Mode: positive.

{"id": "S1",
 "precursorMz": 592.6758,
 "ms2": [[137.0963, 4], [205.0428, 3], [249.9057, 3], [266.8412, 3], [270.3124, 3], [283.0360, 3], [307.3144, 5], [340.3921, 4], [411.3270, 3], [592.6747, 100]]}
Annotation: Ion formula probably C41H86N+. This scan alone may not settle the call. Retention time: 428 s.

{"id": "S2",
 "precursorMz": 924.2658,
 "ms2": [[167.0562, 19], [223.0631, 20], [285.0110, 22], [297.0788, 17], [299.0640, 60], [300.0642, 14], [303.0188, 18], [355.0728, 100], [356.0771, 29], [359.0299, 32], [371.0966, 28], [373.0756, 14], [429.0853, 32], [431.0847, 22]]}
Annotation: Likely siloxane background ion. (p = 0.95). Retention time: 593 s.

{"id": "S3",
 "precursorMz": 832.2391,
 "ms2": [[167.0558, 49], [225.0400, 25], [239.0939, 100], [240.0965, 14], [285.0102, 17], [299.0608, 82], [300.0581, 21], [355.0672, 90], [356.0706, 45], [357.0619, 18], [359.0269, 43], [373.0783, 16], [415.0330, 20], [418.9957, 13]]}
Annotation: Likely siloxane background ion. (p = 0.95). Retention time: 615 s.

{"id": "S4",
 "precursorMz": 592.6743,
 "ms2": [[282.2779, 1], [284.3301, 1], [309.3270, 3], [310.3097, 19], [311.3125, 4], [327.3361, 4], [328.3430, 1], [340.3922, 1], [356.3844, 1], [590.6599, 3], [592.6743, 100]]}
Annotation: Ion formula probably C41H86N+. Retention time: 559 s.

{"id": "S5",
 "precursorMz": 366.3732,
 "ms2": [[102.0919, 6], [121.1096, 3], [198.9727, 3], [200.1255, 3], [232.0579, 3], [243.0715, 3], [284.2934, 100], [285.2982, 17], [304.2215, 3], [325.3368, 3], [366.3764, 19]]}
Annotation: Composition C24H48NO+; not identified further. This scan alone may not settle the call. Retention time: 527 s.

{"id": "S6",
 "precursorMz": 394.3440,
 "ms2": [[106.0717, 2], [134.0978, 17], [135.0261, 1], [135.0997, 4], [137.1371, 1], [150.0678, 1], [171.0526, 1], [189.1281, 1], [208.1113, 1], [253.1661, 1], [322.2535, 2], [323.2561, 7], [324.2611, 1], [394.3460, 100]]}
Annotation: Composition C28H44N+; not identified further. This scan alone may not settle the call. Retention time: 540 s.

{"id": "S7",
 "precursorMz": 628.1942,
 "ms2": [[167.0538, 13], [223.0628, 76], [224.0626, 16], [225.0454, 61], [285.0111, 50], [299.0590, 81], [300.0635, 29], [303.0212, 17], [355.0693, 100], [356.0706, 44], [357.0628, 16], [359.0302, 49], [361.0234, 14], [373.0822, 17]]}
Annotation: Likely siloxane background ion. (p = 0.95). Retention time: 492 s.

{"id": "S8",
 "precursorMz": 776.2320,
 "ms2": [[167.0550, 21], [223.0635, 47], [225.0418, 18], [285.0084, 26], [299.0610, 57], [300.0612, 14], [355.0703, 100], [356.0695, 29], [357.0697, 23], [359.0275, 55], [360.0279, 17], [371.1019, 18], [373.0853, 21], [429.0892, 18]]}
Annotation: Likely siloxane background ion. (p = 0.95). Retention time: 542 s.

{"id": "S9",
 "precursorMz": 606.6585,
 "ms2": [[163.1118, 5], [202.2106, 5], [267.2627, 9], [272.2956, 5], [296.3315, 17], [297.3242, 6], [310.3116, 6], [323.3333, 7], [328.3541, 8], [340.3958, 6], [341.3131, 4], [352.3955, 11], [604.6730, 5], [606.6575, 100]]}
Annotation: Likely siloxane background ion. This scan alone may not settle the call. (p = 0.87). Retention time: 619 s.

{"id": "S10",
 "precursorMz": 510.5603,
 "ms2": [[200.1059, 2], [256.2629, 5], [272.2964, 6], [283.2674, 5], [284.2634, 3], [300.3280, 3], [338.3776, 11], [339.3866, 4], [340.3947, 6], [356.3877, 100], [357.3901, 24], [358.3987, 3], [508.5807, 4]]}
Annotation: Ion formula probably C34H72NO+. This scan alone may not settle the call. (p = 0.70). Retention time: 621 s.
Peak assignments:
  256.2629: C16H34NO+
  272.2964: C17H38NO+
  338.3776: C23H48N+
  340.3947: C23H50N+
  356.3877: C23H50NO+

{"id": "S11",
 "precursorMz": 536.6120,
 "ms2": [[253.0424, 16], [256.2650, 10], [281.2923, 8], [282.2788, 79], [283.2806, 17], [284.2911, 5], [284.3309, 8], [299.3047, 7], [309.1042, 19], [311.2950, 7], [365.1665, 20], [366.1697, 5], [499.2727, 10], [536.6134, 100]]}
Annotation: Ion formula probably C37H78N+. Some main peaks are unassigned, so the spectrum may be mixed. Retention time: 531 s.

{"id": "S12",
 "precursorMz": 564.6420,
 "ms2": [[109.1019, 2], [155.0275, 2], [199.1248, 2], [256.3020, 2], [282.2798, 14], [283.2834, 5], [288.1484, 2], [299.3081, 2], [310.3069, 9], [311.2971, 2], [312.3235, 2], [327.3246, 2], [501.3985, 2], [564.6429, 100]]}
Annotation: Ion formula probably C39H82N+. This scan alone may not settle the call. Retention time: 448 s.

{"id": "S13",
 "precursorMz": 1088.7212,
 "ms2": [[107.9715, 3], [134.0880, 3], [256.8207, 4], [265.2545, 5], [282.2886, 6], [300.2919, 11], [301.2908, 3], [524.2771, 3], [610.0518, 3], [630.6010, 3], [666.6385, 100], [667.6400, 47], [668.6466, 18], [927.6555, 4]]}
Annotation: Ion formula probably C54H107NO18P+. Class: Sphingolipids. (p = 0.73). Retention time: 476 s.
Ranked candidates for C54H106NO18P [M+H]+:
  MIPC t18:0/24:0, CCCCCCCCCCCCCCCCCCCCCCC(O)C(=O)NC(COP(=O)(O)OC1C(O)C(O)C(O)C(O)C1OC1OC(CO)C(O)C(O)C1O)C(O)C(O)CCCCCCCCCCCCCC (18%)
  none of these (82%)
Peak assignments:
  265.2545: C18H33O+
  300.2919: C18H38NO2+
  666.6385: C42H84NO4+

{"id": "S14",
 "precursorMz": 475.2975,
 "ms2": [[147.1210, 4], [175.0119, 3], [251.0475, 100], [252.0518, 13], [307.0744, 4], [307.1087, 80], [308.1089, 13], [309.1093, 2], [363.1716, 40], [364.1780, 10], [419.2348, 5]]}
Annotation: Ion C28H44O4P+, likely [M+H]+ of C28H43O4P; structure open. Class: Organic phosphoric acids and derivatives. (p = 0.89). Retention time: 425 s.
Ranked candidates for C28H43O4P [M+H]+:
  bis(2,4-ditert-butylphenyl) hydrogen phosphate, CC(C)(C)c1ccc(OP(=O)(O)Oc2ccc(C(C)(C)C)cc2C(C)(C)C)c(C(C)(C)C)c1 (30%)
  bis(2,6-ditert-butylphenyl) hydrogen phosphate, CC(C)(C)c1cccc(C(C)(C)C)c1OP(=O)(O)Oc1c(C(C)(C)C)cccc1C(C)(C)C (7%)
  CC(C)(C)CC(C)(C)c1ccc(OP(=O)(O)Oc2ccc(C(C)(C)CC(C)(C)C)cc2)cc1 (4%)
  bis(3,5-ditert-butylphenyl) hydrogen phosphate, CC(C)(C)c1cc(OP(=O)(O)Oc2cc(C(C)(C)C)cc(C(C)(C)C)c2)cc(C(C)(C)C)c1 (3%)
  none of these (56%)
Peak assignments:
  251.0475: C12H12O4P+
  307.1087: C16H20O4P+
  363.1716: C20H28O4P+
  419.2348: C24H36O4P+

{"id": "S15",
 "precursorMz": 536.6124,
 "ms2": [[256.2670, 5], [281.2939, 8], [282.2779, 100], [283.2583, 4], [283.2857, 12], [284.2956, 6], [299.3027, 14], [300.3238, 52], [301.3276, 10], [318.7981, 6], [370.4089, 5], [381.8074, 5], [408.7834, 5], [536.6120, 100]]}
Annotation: Ion formula probably C37H78N+. Some main peaks are unassigned, so the spectrum may be mixed. Retention time: 597 s.

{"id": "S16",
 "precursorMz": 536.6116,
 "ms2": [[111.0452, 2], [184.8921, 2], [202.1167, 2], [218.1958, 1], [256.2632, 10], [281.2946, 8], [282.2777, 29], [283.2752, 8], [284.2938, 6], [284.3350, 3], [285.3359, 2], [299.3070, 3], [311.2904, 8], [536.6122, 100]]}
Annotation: Composition C37H78N+; not identified further. This scan alone may not settle the call. Retention time: 497 s.

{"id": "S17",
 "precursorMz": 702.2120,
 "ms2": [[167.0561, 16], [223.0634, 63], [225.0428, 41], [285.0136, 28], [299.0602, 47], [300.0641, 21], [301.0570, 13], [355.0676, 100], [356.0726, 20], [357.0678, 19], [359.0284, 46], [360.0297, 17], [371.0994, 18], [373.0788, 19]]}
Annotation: Likely siloxane background ion. (p = 0.95). Retention time: 518 s.

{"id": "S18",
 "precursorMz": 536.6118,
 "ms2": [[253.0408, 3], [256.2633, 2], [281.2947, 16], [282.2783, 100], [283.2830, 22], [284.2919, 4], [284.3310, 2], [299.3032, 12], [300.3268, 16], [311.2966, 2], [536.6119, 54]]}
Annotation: Ion formula probably C37H78N+. Some main peaks are unassigned, so the spectrum may be mixed. Retention time: 561 s.

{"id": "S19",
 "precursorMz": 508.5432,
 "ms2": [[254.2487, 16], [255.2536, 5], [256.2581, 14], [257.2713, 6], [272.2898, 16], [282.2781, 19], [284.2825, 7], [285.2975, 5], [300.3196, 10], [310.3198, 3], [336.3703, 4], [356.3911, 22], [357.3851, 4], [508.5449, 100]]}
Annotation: Ion formula probably C34H70NO+. Retention time: 577 s.

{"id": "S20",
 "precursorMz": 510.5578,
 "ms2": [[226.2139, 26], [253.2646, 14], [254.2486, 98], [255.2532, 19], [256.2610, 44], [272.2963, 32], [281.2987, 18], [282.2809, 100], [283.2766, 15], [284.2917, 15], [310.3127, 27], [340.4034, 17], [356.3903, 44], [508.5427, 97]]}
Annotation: Ion formula probably C34H72NO+. This scan alone may not settle the call. Retention time: 579 s.

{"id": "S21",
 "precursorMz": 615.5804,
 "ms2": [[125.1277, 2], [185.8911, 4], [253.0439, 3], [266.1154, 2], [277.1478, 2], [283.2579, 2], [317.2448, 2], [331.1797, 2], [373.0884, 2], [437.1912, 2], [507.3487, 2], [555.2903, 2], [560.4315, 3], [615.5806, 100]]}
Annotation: Composition C38H76N2NaO2+; not identified further. This ion alone may not settle the call. Retention time: 559 s.

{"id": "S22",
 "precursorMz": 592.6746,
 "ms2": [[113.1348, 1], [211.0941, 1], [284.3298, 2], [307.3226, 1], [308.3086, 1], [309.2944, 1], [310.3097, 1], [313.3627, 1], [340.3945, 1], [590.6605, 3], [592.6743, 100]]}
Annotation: Composition C41H86N+; not identified further. This scan alone may not settle the call. Retention time: 470 s.

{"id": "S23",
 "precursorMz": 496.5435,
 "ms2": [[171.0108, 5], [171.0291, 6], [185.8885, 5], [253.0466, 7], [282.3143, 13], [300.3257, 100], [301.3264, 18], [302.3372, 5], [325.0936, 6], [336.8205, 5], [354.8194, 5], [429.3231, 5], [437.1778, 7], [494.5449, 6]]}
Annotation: Ion formula probably C33H70NO+. (p = 0.63). Retention time: 546 s.
Peak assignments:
  300.3257: C19H42NO+

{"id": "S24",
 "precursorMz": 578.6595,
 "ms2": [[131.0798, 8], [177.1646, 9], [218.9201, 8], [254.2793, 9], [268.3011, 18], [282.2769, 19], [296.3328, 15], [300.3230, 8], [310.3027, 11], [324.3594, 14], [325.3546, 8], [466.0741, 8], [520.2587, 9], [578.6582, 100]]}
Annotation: Ion formula probably C40H84N+. This scan alone may not settle the call. Retention time: 525 s.

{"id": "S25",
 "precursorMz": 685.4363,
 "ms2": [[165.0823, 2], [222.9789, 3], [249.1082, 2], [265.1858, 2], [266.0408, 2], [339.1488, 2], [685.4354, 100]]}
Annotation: Composition C42H63NaO4P+; not identified further. This ion alone may not settle the call. Retention time: 613 s.

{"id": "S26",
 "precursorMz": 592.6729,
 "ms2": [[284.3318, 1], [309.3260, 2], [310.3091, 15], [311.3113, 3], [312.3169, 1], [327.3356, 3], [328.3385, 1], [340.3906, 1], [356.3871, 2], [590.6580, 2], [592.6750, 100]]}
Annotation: Ion formula probably C41H86N+. Retention time: 592 s.

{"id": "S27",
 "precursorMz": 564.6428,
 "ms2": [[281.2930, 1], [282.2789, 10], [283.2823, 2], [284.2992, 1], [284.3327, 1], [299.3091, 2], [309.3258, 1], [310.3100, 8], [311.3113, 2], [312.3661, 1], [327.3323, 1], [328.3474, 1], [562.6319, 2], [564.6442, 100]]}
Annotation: Ion formula probably C39H82N+. This scan alone may not settle the call. Retention time: 499 s.

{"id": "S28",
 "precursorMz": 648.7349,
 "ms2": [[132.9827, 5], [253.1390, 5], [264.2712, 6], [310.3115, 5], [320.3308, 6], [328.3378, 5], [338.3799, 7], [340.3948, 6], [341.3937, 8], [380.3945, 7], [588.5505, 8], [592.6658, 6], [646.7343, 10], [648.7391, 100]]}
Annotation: Ion formula probably C45H94N+. This scan alone may not settle the call. Retention time: 572 s.

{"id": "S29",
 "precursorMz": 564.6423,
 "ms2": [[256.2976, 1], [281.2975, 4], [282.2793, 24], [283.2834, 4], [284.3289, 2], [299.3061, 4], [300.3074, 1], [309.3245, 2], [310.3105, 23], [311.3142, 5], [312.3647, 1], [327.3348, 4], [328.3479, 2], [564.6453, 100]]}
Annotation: Ion formula probably C39H82N+. This scan alone may not settle the call. Retention time: 565 s.

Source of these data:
MS platform: maXis
Sample: method: C18 reverse phase, ESI positive, maXis Q-TOF; run type: standard
Project: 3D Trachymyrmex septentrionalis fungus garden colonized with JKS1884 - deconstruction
